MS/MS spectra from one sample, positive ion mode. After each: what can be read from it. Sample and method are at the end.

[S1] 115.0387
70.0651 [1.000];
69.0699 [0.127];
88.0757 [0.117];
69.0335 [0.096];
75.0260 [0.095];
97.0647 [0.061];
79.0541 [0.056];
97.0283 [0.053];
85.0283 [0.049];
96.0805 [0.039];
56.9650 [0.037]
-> Fragments with one fitting formula: 97.0283 C5H5O2+, 69.0335 C4H5O+. tR 1.4 min.

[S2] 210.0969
129.0545 [1.000] C6H9O3+ (CH7NO3 lost);
69.0335 [0.881] C4H5O+ (C3H11NO5 lost);
111.0439 [0.865] C6H7O2+ (CH9NO4 lost);
87.0440 [0.655] C4H7O2+ (C3H9NO4 lost);
164.0704 [0.572];
97.0284 [0.502] C5H5O2+ (C2H11NO4 lost);
193.0710 [0.473] C7H13O6+ (NH3 lost);
147.0650 [0.385] C6H11O4+ (CH5NO2 lost);
95.0491 [0.300] C6H7O+ (CH9NO5 lost);
139.0388 [0.286] C7H7O3+ (H9NO3 lost);
157.0494 [0.280] C7H9O4+ (2 H2O + NH3 lost);
85.0284 [0.235] C4H5O2+ (C3H11NO4 lost);
149.0598 [0.198];
175.0603 [0.163] C7H11O5+ (H2O + NH3 lost);
115.0389 [0.158] C5H7O3+ (C2H9NO3 lost);
83.0489 [0.141] C5H7O+ (C2H9NO5 lost);
73.0282 [0.124] C3H5O2+ (C4H11NO4 lost);
101.0597 [0.065] C5H9O2+ (C2H7NO4 lost)
-> Tentatively Quinic acid, O=C(O)C1(O)CC(O)C(O)C(O)C1 or a related isomer (C7H12O6, [M+NH4]+). Estimated probability 0.58. tR 1.4 min.
Chance of each structure for C7H12O6 [M+NH4]+: Quinic acid, O=C(O)C1(O)CC(O)C(O)C(O)C1 34%; 1,2,3,4-tetrahydroxycyclohexane-1-carboxylic acid, O=C(O)C1(O)CCC(O)C(O)C1O 4%; not listed 62%

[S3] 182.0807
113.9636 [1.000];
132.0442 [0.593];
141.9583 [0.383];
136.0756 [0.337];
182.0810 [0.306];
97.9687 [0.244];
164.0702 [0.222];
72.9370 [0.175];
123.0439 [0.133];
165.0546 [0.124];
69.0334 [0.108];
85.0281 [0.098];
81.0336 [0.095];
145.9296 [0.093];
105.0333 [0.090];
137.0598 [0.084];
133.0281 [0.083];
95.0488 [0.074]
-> Best ion formula, uncertain: C9H12NO3+. tR 1.4 min.

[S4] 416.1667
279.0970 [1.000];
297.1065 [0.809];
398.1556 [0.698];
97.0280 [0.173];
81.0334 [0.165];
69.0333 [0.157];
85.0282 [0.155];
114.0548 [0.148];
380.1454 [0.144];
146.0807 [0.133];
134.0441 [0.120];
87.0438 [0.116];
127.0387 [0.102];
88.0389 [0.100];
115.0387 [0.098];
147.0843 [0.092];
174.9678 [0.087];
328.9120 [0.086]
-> Neutral losses: H2O to 398.1556, 2 H2O to 380.1454. Tentative formulas, best first: C18H30N3O4S2+ (score 0.56, explains 93%); C17H26N3O9+ (score 0.24, explains 86%). The first would be C18H29N3O4S2 as [M+H]+. Assuming C18H30N3O4S2+: main product ions: 398.1556 C18H28N3O3S2+, 380.1454 C18H26N3O2S2+, 297.1065 C17H17N2OS+, 279.0970 C14H19N2S2+, 147.0843 C7H15OS+, 146.0807 C6H12NO3+, 134.0441 C4H8NO4+, 127.0387 C6H7O3+, 115.0387 C5H7O3+, 114.0548 C5H8NO2+, 97.0280 C5H5O2+, 88.0389 C3H6NO2+, 87.0438 C4H7O2+, 85.0282 C4H5O2+, 81.0334 C5H5O+, 69.0333 C4H5O+. tR 1.4 min.

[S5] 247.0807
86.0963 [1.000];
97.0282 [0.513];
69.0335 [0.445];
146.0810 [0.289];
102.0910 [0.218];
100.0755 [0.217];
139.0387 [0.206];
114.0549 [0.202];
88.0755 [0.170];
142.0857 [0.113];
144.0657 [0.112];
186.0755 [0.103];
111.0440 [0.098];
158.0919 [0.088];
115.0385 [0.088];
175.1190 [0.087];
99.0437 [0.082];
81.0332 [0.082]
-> Fragments with one fitting formula: 144.0657 C6H10NO3+, 139.0387 C7H7O3+, 115.0385 C5H7O3+, 114.0549 C5H8NO2+, 111.0440 C6H7O2+, 100.0755 C5H10NO+, 97.0282 C5H5O2+, 88.0755 C4H10NO+, 69.0335 C4H5O+. tR 1.4 min.

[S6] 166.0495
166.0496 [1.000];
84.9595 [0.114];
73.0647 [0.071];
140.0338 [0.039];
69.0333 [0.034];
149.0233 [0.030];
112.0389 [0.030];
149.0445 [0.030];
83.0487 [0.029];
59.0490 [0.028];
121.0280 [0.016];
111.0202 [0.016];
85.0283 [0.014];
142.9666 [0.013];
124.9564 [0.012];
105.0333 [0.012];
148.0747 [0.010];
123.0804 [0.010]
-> Best ion formula, uncertain: C8H8NO3+. Another ion of the same compound would help confirm this. tR 1.5 min.

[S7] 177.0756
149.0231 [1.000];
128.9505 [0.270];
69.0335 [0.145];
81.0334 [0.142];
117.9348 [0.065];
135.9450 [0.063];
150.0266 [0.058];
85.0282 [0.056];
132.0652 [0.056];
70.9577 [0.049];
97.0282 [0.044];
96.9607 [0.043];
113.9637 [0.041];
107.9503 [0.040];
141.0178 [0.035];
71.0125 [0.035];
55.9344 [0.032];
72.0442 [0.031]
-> Best ion formula, uncertain: C7H13O5+. Some main peaks are unassigned, so the spectrum may be mixed. tR 1.5 min.

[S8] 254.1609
195.1124 [1.000] C10H15N2O2+ (CH5N3 lost);
254.1606 [0.755] C11H20N5O2+ precursor;
197.0556 [0.237];
194.1288 [0.183] C10H16N3O+ (CH4N2O lost);
97.0281 [0.122] C5H5O2+ (C6H15N5 lost);
85.0282 [0.114] C4H5O2+ (C7H15N5 lost);
69.0335 [0.105] C4H5O+ (C7H15N5O lost);
81.0333 [0.065] C5H5O+ (C6H15N5O lost);
237.1338 [0.050] C11H17N4O2+ (NH3 lost);
99.0435 [0.042] C5H7O2+ (C6H13N5 lost);
195.9117 [0.042];
196.1158 [0.039];
155.0335 [0.037]
-> Best ion formula, uncertain: C11H20N5O2+. Estimated probability 0.53. tR 1.5 min.
Chance of each structure for C11H19N5O2 [M+H]+: Verpacamide A, NC(N)=NCCCC1NC(=O)C2CCCN2C1=O 35%; not listed 65%

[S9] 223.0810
149.0231 [1.000];
69.0335 [0.416] C4H5O+ (C4H10O6 lost);
81.0334 [0.354] C5H5O+ (C3H10O6 lost);
123.0438 [0.193] C7H7O2+ (CH8O5 lost);
141.0544 [0.147] C7H9O3+ (CH6O4 lost);
177.0544 [0.107];
95.0491 [0.094] C6H7O+ (C2H8O6 lost);
99.0439 [0.091] C5H7O2+ (C3H8O5 lost);
83.0489 [0.081] C5H7O+ (C3H8O6 lost);
97.0283 [0.078] C5H5O2+ (C3H10O5 lost);
115.0389 [0.054] C5H7O3+ (C3H8O4 lost);
159.0644 [0.050] C7H11O4+ (CH2O2 + H2O lost);
176.0913 [0.047];
150.0264 [0.045];
85.0285 [0.044] C4H5O2+ (C4H10O5 lost);
61.0285 [0.041] C2H5O2+ (C6H10O5 lost);
67.0542 [0.037];
125.0234 [0.034]
-> C8H15O7+; most likely C8H14O7 as [M+H]+. No structure assigned. Estimated probability 0.81. tR 1.5 min.

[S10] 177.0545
149.0231 [1.000] C8H5O3+ (C2H4 lost);
132.0652 [0.432];
160.0751 [0.247];
128.9505 [0.234];
88.0392 [0.091];
86.0598 [0.086];
150.0267 [0.068];
117.9346 [0.065];
69.0334 [0.063] C4H5O+ (C6H4O2 lost);
70.9577 [0.053];
135.9453 [0.052];
96.9608 [0.050];
113.9635 [0.046];
107.9504 [0.039];
81.0334 [0.038];
118.0319 [0.033];
85.0282 [0.032];
55.9345 [0.031]
-> C10H9O3+; most likely C10H8O3 as [M+H]+. No structure assigned. Estimated probability 0.80. tR 1.6 min.
Chance of each structure for C10H8O3 [M+H]+: 4-(1,3-dioxol-2-yl)benzaldehyde, O=Cc1ccc(C2OC=CO2)cc1 20%; 4-methoxy-3-methylidene-1-benzofuran-2-one, C=C1C(=O)Oc2cccc(OC)c21 4%; 3,4-dihydro-2-benzoxepine-1,5-dione, O=C1CCOC(=O)c2ccccc21 3%; phenoxymethyl prop-2-ynoate, C#CC(=O)OCOc1ccccc1 3%; not listed 70%

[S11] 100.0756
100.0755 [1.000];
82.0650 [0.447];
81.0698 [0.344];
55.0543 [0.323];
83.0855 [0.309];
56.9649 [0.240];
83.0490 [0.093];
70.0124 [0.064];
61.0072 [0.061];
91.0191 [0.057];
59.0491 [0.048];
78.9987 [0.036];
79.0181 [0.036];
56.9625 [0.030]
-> The ion is C5H10NO+. May be an in-source fragment. tR 1.6 min.

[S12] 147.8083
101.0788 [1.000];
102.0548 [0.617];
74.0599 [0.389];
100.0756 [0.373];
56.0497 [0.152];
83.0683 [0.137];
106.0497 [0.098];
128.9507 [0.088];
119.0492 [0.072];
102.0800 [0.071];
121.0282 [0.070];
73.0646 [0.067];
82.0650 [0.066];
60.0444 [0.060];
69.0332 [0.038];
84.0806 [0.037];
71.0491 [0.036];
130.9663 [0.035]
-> Unknown. tR 1.6 min.

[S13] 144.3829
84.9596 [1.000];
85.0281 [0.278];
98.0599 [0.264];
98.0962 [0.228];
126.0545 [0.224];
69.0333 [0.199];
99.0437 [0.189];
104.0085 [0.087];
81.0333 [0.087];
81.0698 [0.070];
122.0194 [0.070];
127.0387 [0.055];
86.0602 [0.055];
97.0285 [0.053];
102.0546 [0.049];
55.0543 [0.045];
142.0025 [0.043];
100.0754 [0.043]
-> No confident match or formula. tR 1.6 min.

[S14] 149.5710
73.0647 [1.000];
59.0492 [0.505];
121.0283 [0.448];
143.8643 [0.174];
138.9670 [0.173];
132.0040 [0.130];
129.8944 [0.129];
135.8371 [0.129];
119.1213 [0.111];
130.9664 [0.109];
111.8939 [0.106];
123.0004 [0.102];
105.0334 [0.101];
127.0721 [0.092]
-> Unassigned. tR 1.6 min.

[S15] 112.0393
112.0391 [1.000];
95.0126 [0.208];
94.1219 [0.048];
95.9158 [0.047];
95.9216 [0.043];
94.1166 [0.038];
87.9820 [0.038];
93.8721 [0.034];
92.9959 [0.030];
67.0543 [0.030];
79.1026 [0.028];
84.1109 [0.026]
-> Best ion formula, uncertain: C5H6NO2+. tR 1.6 min.

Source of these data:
Organisms in the study include: Aspergillaceae sp., Meruliaceae sp.
Acquired on: Q Exactive Plus
Run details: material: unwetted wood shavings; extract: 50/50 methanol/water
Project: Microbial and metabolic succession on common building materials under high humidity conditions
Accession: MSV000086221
